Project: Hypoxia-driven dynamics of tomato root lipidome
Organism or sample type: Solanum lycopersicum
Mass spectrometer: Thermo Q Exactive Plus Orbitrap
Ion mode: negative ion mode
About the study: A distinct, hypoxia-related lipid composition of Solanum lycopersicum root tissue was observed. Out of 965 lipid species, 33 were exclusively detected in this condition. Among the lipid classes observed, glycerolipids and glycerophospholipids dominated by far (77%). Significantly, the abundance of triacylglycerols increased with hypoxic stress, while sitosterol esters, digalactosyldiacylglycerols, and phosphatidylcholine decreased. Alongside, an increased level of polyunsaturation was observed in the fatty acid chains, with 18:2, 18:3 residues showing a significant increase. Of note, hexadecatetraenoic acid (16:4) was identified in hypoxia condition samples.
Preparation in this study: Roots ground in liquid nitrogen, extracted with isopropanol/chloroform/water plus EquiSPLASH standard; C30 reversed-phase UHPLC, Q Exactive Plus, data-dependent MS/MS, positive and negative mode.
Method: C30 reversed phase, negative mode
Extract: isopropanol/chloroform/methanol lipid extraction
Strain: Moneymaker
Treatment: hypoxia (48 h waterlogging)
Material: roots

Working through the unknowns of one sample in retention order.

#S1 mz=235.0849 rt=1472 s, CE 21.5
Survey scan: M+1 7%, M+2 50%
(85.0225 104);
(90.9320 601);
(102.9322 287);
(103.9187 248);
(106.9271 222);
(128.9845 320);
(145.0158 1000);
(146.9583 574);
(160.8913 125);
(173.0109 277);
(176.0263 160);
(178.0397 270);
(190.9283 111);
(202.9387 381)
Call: Reads as inorganic or metal-containing ion. This scan alone may not settle the call.

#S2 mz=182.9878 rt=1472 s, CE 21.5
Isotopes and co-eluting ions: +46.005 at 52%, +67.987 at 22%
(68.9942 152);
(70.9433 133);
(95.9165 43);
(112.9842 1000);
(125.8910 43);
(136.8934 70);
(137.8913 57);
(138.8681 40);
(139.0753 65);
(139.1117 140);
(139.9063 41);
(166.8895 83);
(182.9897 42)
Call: Reads as inorganic or metal-containing ion. This scan alone may not settle the call.

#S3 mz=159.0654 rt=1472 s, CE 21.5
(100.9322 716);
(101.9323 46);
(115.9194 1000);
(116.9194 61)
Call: Reads as inorganic or metal-containing ion. The spectrum may be mixed.

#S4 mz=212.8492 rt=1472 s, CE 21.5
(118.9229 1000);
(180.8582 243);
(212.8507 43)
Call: Reads as inorganic or metal-containing ion. The spectrum may be mixed.

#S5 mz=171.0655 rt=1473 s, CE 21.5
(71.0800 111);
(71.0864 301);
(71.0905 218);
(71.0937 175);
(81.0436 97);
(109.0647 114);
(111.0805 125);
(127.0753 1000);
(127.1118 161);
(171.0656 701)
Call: Losses from the precursor: CO2 to 127.0753.

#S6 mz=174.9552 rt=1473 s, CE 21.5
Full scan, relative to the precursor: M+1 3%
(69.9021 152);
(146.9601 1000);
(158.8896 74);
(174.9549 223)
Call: Reads as inorganic or metal-containing ion. This scan alone may not settle the call.

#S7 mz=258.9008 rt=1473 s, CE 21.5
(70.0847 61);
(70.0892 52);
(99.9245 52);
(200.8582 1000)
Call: Reads as inorganic or metal-containing ion. This scan alone may not settle the call.

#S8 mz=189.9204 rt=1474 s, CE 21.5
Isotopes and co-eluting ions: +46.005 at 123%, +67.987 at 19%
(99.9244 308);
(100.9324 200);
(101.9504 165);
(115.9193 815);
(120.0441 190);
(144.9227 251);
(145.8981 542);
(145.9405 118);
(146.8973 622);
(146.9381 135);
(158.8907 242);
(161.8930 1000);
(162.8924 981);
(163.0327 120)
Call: Reads as inorganic or metal-containing ion.

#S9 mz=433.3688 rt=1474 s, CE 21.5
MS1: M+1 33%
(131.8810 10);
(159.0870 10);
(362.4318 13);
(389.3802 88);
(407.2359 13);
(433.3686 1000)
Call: The ion is C28H49O3-.

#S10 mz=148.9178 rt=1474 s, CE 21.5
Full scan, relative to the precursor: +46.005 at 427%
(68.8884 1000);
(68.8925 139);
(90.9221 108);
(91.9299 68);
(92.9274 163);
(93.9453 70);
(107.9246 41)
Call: Reads as inorganic or metal-containing ion.

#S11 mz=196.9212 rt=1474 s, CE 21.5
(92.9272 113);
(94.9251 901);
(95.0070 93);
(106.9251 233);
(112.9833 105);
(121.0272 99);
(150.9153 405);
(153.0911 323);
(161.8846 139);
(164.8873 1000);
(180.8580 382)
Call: Reads as inorganic or metal-containing ion. The spectrum may be mixed.

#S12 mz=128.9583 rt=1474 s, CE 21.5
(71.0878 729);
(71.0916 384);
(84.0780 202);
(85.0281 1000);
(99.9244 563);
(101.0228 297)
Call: Reads as inorganic or metal-containing ion. This scan alone may not settle the call. The spectrum may be mixed.

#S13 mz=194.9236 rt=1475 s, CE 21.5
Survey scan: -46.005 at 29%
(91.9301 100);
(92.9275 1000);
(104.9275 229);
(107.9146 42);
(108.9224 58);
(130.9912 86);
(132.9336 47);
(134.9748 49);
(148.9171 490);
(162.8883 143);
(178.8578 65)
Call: Reads as inorganic or metal-containing ion.

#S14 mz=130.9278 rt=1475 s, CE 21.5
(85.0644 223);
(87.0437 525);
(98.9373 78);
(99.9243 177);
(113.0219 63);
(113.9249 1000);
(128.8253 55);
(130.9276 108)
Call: Reads as inorganic or metal-containing ion. The spectrum may be mixed.

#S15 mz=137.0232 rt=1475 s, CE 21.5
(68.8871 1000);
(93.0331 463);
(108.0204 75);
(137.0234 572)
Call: Reads as inorganic or metal-containing ion. This scan alone may not settle the call. The spectrum may be mixed.
